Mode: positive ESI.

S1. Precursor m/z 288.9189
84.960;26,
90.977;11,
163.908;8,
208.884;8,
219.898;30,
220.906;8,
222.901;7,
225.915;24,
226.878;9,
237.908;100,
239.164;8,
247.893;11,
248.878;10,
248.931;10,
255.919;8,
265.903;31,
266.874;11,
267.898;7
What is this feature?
Reads as inorganic or metal-containing ion. Retention time: 8.6 min.

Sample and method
Organism or sample type: Homo sapiens
Acquired on: Q Exactive
Study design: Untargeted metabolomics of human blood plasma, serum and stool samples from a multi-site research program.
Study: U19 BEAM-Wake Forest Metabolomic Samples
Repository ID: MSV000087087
